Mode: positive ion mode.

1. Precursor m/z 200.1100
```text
93.0575 (51) [C6H7N+•]
94.0653 (87) [C6H8N+]
95.0492 (78) [C6H7O+]
99.0442 (32)
107.0493 (212) [C7H7O+ (C6H7N lost)]
128.9510 (36)
135.0807 (45) [C9H11O+ (C4H3N lost)]
153.0911 (31)
155.0704 (33)
200.1073 (1000) [precursor]
```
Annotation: Likely formula C13H13NO ([M+H]+, ion C13H14NO+). RT 59 s.

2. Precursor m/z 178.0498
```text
81.0701 (148)
97.0651 (133)
99.0806 (241)
119.0494 (241) [C8H7O+ (CHNO2 lost)]
122.0601 (113) [C7H8NO+ (C2O2 lost)]
128.9508 (217)
142.0948 (121)
146.9613 (154)
150.0552 (1000) [C8H8NO2+ (CO lost)]
178.0501 (438) [precursor]
```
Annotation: Likely formula C9H7NO3 ([M+H]+, ion C9H8NO3+). RT 58 s.
Candidates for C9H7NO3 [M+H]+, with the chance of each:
  0.21 5-Methoxyisatin, COc1ccc2c(c1)C(=O)C(=O)N2
  0.79 none of these

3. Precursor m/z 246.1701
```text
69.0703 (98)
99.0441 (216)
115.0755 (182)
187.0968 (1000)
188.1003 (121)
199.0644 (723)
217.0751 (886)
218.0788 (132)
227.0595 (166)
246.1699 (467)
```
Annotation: Likely formula C12H24NO4 ([M]+, ion C12H24NO4+). RT 57 s.

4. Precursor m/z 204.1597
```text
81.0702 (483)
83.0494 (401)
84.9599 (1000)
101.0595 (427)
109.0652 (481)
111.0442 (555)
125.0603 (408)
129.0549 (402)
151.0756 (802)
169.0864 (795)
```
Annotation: Likely formula C10H18O3 ([M+NH4]+, ion C10H22NO3+). Much of the strong signal is not assigned to this ion. RT 58 s.

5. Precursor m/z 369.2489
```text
71.0495 (343) [C4H7O+]
83.0494 (1000) [C5H7O+]
85.0286 (739) [C4H5O2+]
103.0391 (578) [C4H7O3+]
127.0392 (971) [C6H7O3+]
127.0757 (317) [C7H11O2+]
140.0686 (357)
145.0499 (727) [C6H9O4+]
163.0603 (460) [C6H11O5+]
183.0995 (949)
```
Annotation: Ion formula probably C17H37O8+. This spectrum alone may not be enough to confirm it. RT 57 s.

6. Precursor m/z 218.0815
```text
87.0443 (320) [C4H7O2+]
95.0492 (238) [C6H7O+]
158.0607 (212) [C10H8NO+ (C2H4O2 lost)]
158.0815 (146)
172.1337 (177)
183.0658 (222)
183.1017 (352)
186.0552 (1000) [C11H8NO2+ (CH4O lost)]
187.0590 (172)
218.0819 (303) [precursor]
```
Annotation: Likely formula C12H11NO3 ([M+H]+, ion C12H12NO3+). RT 58 s.

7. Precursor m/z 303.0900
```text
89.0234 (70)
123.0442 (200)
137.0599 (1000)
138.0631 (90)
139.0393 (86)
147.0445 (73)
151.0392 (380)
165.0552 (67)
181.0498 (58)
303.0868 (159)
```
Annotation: Fragments with one fitting formula: 139.0393 C7H7O3+, 89.0234 C3H5O3+. No formula scored well. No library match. RT 58 s.

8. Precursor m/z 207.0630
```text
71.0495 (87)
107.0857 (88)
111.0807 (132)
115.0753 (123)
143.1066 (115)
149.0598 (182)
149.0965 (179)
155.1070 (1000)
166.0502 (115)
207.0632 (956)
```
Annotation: Ion formula probably C9H12NaO4+. Much of the strong signal is not assigned to this ion. RT 58 s.

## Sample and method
Organism: Homo sapiens
MS platform: Q Exactive
Method: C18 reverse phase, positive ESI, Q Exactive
Extract: ethanol-water (9:1)
Time: day 2
Material: arm skin swab
Tags: SEED, untargeted metabolomics, fecal
